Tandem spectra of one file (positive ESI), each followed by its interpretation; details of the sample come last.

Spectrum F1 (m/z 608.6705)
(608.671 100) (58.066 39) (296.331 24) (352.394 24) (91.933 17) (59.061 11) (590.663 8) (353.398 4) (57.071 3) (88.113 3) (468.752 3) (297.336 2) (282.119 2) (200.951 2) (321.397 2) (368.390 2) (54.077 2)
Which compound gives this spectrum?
C41H86NO+; most likely C41H86NO as [M]+. No structure assigned. (p = 0.77). Elutes at 16.3 min.
Chance of each structure for C41H86NO [M]+: CCCCCCCCCCCCCCCCCCCCCC[N+](C)(O)CCCCCCCCCCCCCCCCCC (in silico) 0.12; CCCCCCCCCCCCCCCCCC[N+](C)(CCCC)CC(O)CCCCCCCCCCCCCCCC (in silico) 0.05; not listed 0.83
Peak formulas, by exact mass: m/z 57.071 C4H9+; m/z 58.066 C3H8N+; m/z 88.113 C5H14N+; m/z 296.331 C20H42N+; m/z 352.394 C24H50N+; m/z 368.390 C24H50NO+; m/z 590.663 C41H84N+; m/z 608.671 C41H86NO+ precursor

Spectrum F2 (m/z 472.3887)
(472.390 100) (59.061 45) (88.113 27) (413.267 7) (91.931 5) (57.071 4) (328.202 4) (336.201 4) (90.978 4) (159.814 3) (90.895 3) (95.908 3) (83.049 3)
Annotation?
Fragments with one fitting formula: 88.113 C5H14N+, 59.061 C2H7N2+, 57.071 C4H9+. Candidate ion formulas, none certain: C29H50N3O2+ (score 0.13, explains 49%). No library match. Elutes at 7.8 min.

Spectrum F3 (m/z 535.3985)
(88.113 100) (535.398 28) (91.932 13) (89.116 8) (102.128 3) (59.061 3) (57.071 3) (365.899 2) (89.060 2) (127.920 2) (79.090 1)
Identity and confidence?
Composition C30H56NaO6+; not identified further. A better scan would help confirm this. Some main peaks are unassigned, so the spectrum may be mixed. Elutes at 11.7 min.

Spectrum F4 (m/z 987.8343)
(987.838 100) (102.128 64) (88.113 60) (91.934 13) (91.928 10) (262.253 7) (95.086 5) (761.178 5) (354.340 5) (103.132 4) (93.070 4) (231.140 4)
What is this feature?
Composition C63H112NaO6+; not identified further. Another ion of the same compound would help confirm this. Some main peaks are unassigned, so the spectrum may be mixed. Elutes at 17.3 min.

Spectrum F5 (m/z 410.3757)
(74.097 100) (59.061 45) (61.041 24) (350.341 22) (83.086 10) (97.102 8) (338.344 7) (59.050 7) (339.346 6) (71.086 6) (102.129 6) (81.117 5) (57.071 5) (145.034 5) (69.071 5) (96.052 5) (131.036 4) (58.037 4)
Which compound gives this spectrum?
Fragments with one fitting formula: 102.129 C6H16N+, 97.102 C7H13+, 83.086 C6H11+, 74.097 C4H12N+, 71.086 C5H11+, 59.061 C2H7N2+, 59.050 C3H7O+, 57.071 C4H9+. Formula: undetermined. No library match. Elutes at 7.6 min.

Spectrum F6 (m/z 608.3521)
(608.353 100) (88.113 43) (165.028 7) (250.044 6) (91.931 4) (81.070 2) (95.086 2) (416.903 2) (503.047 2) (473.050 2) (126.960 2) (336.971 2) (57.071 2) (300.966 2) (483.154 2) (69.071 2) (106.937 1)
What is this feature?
Fragments with one fitting formula: 88.113 C5H14N+, 81.070 C6H9+. Formula: undetermined. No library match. Elutes at 6.8 min.

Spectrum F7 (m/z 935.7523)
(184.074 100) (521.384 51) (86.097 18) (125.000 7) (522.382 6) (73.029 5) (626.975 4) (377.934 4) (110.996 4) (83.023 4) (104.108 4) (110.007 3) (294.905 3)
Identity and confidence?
Fragments with one fitting formula: 86.097 C5H12N+, 73.029 C3H5O2+. Formula: undetermined. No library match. Elutes at 10.7 min.

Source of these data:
Organism or sample type: Homo sapiens
Acquired on: Q-Exactive
Preparation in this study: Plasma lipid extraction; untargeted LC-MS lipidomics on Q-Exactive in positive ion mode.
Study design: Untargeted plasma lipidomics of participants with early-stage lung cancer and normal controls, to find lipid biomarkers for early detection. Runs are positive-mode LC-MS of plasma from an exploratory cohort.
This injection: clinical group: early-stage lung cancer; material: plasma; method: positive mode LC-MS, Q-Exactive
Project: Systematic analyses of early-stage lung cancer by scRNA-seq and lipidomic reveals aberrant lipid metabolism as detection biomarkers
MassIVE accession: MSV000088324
